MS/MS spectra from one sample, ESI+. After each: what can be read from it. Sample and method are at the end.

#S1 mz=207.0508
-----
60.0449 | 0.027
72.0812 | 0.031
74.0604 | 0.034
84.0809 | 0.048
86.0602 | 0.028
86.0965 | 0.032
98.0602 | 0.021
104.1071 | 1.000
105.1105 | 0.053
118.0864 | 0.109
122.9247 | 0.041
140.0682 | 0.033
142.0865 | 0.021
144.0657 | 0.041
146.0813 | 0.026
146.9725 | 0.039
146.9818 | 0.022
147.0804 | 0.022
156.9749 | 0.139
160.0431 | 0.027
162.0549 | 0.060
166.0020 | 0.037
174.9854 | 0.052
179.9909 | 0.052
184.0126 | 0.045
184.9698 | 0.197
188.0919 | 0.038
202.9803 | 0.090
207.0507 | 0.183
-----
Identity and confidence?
No confident match or formula. tR 15 s.

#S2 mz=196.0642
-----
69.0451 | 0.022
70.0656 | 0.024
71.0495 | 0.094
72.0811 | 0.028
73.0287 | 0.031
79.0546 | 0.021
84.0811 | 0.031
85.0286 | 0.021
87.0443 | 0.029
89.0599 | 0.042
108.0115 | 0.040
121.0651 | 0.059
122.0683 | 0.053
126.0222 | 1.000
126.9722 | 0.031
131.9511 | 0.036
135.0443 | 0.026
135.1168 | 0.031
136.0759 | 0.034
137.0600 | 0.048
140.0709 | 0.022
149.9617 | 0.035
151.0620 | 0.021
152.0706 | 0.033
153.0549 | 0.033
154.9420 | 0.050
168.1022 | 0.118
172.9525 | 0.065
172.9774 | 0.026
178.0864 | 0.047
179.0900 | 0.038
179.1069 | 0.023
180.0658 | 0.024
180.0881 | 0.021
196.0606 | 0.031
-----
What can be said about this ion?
Likely formula C6H13NO4S ([M+H]+, ion C6H14NO4S+). tR 25 s.
Peak assignments: 126.0222 = C2H8NO3S+ (C4H6O lost) | 89.0599 = C4H9O2+ | 71.0495 = C4H7O+
Structure candidates for C6H13NO4S [M+H]+, most likely first: 2-(butanoylamino)ethanesulfonic acid, CCCC(=O)NCCS(=O)(=O)O (in silico) (0.21) | none of these (0.79)

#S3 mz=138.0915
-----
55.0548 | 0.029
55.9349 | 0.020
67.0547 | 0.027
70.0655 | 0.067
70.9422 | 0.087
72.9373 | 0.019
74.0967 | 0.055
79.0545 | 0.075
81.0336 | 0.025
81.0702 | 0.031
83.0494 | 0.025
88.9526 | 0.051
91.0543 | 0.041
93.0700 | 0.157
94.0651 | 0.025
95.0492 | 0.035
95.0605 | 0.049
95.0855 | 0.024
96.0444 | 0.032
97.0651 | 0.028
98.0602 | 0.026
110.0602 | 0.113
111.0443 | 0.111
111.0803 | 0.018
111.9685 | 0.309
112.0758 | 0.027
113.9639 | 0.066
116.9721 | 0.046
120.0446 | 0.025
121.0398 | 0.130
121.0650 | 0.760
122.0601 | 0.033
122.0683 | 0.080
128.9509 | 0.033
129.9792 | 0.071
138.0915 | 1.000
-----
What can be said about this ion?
Likely formula C8H11NO ([M+H]+, ion C8H12NO+). tR 30 s.
Peak assignments: 138.0915 = C8H12NO+ (precursor) | 122.0601 = C7H8NO+ (CH4 lost) | 121.0650 = C8H9O+ (NH3 lost) | 110.0602 = C6H8NO+ (C2H4 lost) | 96.0444 = C5H6NO+ (C3H6 lost) | 95.0492 = C6H7O+ (C2H5N lost) | 93.0700 = C7H9+ (CH3NO lost) | 91.0543 = C7H7+ (CH5NO lost) | 81.0702 = C6H9+ (C2H3NO lost) | 79.0545 = C6H7+ (C2H5NO lost) | 70.0655 = C4H8N+ (C4H4O lost)
Structure candidates for C8H11NO [M+H]+, most likely first: Tyramine, NCCc1ccc(O)cc1 (0.09) | 4-(1-Aminoethyl)phenol, CC(N)c1ccc(O)cc1 (0.04) | none of these (0.87)

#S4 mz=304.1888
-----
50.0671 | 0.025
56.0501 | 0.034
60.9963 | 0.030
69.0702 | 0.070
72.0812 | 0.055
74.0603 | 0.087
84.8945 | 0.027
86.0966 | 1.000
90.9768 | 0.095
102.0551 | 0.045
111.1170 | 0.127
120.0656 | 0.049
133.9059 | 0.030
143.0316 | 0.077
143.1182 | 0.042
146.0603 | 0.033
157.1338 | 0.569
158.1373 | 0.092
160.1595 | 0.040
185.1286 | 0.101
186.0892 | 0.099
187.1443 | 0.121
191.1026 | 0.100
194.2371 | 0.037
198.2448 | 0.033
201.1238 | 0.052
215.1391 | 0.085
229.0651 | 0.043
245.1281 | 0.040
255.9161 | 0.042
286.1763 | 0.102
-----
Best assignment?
Low-mass fragments fit 157.1338 C8H17N2O+, 111.1170 C8H15+, 86.0966 C5H12N+, 74.0603 C3H8NO+, 72.0812 C4H10N+, 69.0702 C5H9+. tR 33 s.

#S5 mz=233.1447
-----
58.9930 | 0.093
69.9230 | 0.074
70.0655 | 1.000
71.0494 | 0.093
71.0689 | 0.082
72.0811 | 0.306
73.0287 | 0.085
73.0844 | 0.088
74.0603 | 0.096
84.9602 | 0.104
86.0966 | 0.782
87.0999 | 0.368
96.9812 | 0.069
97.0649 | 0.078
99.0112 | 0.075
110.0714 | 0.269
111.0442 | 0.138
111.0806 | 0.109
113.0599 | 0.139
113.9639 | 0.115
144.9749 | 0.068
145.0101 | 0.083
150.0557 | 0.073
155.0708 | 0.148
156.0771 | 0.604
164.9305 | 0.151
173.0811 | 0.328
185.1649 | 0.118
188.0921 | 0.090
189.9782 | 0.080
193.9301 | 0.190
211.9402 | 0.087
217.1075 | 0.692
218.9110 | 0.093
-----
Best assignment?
Low-mass fragments fit 86.0966 C5H12N+, 74.0603 C3H8NO+, 72.0811 C4H10N+, 70.0655 C4H8N+. tR 44 s.

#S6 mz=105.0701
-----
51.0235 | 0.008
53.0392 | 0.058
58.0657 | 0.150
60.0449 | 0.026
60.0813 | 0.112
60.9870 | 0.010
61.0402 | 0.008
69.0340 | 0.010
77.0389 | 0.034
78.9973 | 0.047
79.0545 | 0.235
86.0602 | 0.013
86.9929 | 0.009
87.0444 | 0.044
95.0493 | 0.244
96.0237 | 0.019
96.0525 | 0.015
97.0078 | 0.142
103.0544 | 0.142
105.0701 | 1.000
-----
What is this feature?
Best ion formula, uncertain: C8H9+. tR 46 s.

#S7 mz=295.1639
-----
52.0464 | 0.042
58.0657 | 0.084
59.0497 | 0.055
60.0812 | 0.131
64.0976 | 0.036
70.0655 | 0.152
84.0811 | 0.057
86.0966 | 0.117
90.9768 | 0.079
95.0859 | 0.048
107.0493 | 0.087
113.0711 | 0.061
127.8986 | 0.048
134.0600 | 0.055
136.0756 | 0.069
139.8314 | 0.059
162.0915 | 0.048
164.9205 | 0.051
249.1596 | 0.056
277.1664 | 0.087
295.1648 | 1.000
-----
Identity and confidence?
Best ion formula, uncertain: C13H24N2NaO4+. Another ion of the same compound would help confirm this. tR 46 s.
Peak assignments: 295.1648 = C13H24N2NaO4+ (precursor) | 162.0915 = C10H12NO+ | 136.0756 = C8H10NO+ | 134.0600 = C8H8NO+ | 113.0711 = C5H9N2O+ | 107.0493 = C7H7O+ | 95.0859 = C7H11+ | 86.0966 = C5H12N+ | 84.0811 = C5H10N+ | 70.0655 = C4H8N+ | 60.0812 = C3H10N+ | 59.0497 = C3H7O+ | 58.0657 = C3H8N+

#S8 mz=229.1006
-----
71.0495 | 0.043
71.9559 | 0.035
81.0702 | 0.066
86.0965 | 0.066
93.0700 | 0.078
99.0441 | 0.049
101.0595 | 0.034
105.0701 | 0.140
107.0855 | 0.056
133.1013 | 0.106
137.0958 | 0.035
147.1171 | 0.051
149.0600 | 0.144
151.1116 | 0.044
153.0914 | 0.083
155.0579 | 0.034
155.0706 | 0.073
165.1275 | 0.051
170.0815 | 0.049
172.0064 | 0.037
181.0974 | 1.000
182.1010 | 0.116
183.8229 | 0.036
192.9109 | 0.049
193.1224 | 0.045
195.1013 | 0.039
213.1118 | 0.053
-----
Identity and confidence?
Mass differences fit CH4S to 181.0974. Low-mass fragments fit 165.1275 C11H17O+, 153.0914 C9H13O2+, 147.1171 C11H15+, 133.1013 C10H13+, 107.0855 C8H11+, 105.0701 C8H9+, 93.0700 C7H9+, 86.0965 C5H12N+, 81.0702 C6H9+. Ranked ion formulas (unconfirmed): C10H17N2O2S+ (67% of fragment height). tR 125 s.

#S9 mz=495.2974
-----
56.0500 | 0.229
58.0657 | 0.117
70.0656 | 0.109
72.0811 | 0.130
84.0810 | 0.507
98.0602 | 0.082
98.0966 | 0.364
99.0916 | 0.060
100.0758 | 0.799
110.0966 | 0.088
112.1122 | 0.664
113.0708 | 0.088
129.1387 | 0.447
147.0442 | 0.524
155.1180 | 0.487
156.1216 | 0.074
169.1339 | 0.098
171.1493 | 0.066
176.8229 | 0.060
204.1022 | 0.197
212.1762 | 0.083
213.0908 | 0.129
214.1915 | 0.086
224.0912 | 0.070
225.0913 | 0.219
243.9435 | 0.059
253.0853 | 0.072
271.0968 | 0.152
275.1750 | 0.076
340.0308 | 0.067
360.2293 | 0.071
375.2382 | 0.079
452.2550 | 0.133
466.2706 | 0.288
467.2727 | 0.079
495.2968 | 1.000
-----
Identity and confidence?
[M+H]+ of C28H38N4O4; a weak lead is O=C1CC(c2ccc(O)cc2)NCCCNCCCCN(C(=O)C=Cc2ccc(O)cc2)CCCN1 or something close to it. tR 132 s.
Peak assignments: 495.2968 = C28H39N4O4+ (precursor) | 466.2706 = C27H36N3O4+ (CH3N lost) | 452.2550 = C26H34N3O4+ (C2H5N lost) | 360.2293 = C20H30N3O3+ | 275.1750 = C16H23N2O2+ | 271.0968 = C16H15O4+ | 225.0913 = C15H13O2+ | 224.0912 = C11H14NO4+ | 214.1915 = C11H24N3O+ | 213.0908 = C14H13O2+ | 212.1762 = C11H22N3O+ | 204.1022 = C12H14NO2+ | 171.1493 = C9H19N2O+ | 169.1339 = C9H17N2O+ | 155.1180 = C8H15N2O+ | 147.0442 = C9H7O2+ | 129.1387 = C7H17N2+ | 113.0708 = C5H9N2O+ | 112.1122 = C7H14N+ | 110.0966 = C7H12N+ | 100.0758 = C5H10NO+ | 99.0916 = C5H11N2+ | 98.0966 = C6H12N+ | 98.0602 = C5H8NO+ | 84.0810 = C5H10N+ | 72.0811 = C4H10N+ | 70.0656 = C4H8N+ | 58.0657 = C3H8N+ | 56.0500 = C3H6N+
Structure candidates for C28H38N4O4 [M+H]+, most likely first: O=C1CC(c2ccc(O)cc2)NCCCNCCCCN(C(=O)C=Cc2ccc(O)cc2)CCCN1 (0.40) | none of these (0.60)

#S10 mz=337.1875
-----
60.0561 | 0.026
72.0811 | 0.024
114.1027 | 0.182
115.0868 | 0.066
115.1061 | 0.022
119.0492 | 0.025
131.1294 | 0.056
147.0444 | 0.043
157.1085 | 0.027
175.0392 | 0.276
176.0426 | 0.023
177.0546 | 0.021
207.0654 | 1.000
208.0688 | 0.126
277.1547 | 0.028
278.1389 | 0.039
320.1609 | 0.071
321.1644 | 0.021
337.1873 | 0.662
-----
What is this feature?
Tentatively Sinapoylagmatine, COc1cc(C=CC(=O)NCCCCN=C(N)N)cc(OC)c1O (C16H24N4O4, [M+H]+). Class: Cinnamic acids and derivatives. tR 135 s.
Peak assignments: 337.1873 = C16H25N4O4+ (precursor) | 320.1609 = C16H22N3O4+ (NH3 lost) | 207.0654 = C11H11O4+ | 175.0392 = C10H7O3+ | 147.0444 = C9H7O2+ | 131.1294 = C5H15N4+ | 115.0868 = C5H11N2O+ | 114.1027 = C5H12N3+
Structure candidates for C16H24N4O4 [M+H]+, most likely first: Sinapoylagmatine, COc1cc(C=CC(=O)NCCCCN=C(N)N)cc(OC)c1O (0.64) | none of these (0.36)

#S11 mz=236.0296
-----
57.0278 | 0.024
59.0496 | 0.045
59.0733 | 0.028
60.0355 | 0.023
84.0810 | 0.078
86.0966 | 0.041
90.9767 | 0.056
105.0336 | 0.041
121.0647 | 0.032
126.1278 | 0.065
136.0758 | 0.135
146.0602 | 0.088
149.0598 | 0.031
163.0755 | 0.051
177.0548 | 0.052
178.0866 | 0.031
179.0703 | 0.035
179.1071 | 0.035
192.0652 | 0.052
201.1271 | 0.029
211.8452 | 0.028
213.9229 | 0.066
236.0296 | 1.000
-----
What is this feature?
Unknown. tR 140 s.

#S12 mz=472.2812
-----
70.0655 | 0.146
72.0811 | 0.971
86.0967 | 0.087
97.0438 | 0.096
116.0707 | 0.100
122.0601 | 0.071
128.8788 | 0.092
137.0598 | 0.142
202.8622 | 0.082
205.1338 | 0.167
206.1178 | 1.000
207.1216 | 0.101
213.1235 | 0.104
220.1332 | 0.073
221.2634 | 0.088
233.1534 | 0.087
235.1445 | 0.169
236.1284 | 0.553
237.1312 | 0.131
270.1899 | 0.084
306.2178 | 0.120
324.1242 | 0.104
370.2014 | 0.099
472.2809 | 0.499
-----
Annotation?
Best ion formula, uncertain: C26H38N3O5+. tR 152 s.
Peak assignments: 472.2809 = C26H38N3O5+ (precursor) | 370.2014 = C22H28NO4+ | 306.2178 = C17H28N3O2+ | 236.1284 = C13H18NO3+ | 235.1445 = C13H19N2O2+ | 233.1534 = C15H21O2+ | 220.1332 = C13H18NO2+ | 213.1235 = C10H17N2O3+ | 206.1178 = C12H16NO2+ | 205.1338 = C12H17N2O+ | 137.0598 = C8H9O2+ | 122.0601 = C7H8NO+ | 116.0707 = C5H10NO2+ | 86.0967 = C5H12N+ | 72.0811 = C4H10N+ | 70.0655 = C4H8N+
Structure candidates for C26H37N3O5 [M+H]+, most likely first: COc1cc(CCC(=O)NCCCCNCCCNC(=O)CCc2ccc(O)cc2)ccc1O (in silico) (0.11) | none of these (0.89)

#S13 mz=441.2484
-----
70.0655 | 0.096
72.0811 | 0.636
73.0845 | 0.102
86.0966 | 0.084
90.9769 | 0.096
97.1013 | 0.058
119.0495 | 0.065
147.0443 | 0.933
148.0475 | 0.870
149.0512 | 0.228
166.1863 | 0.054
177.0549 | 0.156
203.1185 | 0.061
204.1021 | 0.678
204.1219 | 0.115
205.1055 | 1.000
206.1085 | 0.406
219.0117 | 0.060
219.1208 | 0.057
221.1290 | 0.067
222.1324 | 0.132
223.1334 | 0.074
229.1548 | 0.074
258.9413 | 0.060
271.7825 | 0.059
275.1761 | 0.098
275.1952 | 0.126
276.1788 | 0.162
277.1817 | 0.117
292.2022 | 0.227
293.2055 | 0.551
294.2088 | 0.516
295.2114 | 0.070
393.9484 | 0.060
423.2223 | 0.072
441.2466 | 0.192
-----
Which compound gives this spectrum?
Low-mass fragments fit 97.1013 C7H13+, 86.0966 C5H12N+, 72.0811 C4H10N+, 70.0655 C4H8N+. tR 160 s.

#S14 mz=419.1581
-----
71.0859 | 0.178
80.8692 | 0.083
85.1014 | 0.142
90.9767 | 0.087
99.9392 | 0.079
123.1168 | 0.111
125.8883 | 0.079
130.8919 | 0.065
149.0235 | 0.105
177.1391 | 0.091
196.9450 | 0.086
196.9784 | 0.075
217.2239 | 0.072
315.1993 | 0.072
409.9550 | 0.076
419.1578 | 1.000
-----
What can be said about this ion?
Ion formula C22H24N2NaO5+; adduct and structure open. Another ion of the same compound would help confirm this. tR 179 s.

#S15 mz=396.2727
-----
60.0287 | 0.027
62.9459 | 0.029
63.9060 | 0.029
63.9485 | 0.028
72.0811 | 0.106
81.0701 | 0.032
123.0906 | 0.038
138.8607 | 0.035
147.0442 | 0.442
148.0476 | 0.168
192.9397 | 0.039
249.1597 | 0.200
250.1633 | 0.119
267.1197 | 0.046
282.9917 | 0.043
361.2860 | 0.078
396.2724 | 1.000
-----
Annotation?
Low-mass fragments fit 81.0701 C6H9+, 72.0811 C4H10N+. tR 198 s.

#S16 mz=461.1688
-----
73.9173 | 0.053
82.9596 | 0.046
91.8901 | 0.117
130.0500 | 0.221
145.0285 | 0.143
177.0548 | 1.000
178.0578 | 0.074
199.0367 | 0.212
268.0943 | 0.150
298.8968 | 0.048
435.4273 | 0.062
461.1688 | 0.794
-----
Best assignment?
Likely formula C24H26N2O6 ([M+Na]+, ion C24H26N2NaO6+). Class: Cinnamic acids and derivatives. tR 200 s.
Peak assignments: 461.1688 = C24H26N2NaO6+ (precursor) | 268.0943 = C14H15NNaO3+ | 199.0367 = C10H8NaO3+ | 177.0548 = C10H9O3+ | 145.0285 = C9H5O2+ | 130.0500 = C5H8NO3+
Structure candidates for C24H26N2O6 [M+Na]+, most likely first: COc1cc(C=CC(=O)NCC=CCNC(=O)C=Cc2ccc(O)c(OC)c2)ccc1O (in silico) (0.10) | COc1cc(C=CC(=O)NC2CCC2NC(=O)C=Cc2ccc(O)c(OC)c2)ccc1O (in silico) (0.05) | COc1ccc(C=CC(=O)NC2CC(NC(=O)C=Cc3ccc(OC)c(O)c3)C2)cc1O (0.04) | COc1cc(C=CC(=O)N2CCN(C(=O)C=Cc3ccc(O)c(OC)c3)CC2)ccc1O (0.03) | none of these (0.78)

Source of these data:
Organism: Mus musculus
MS platform: Q Exactive
Preparation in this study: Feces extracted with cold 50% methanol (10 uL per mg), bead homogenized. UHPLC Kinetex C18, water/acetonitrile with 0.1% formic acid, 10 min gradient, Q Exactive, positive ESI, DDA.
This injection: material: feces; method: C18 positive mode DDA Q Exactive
Title: Maternal Infant Mouse Antibiotics
Keywords: antibiotics, milk
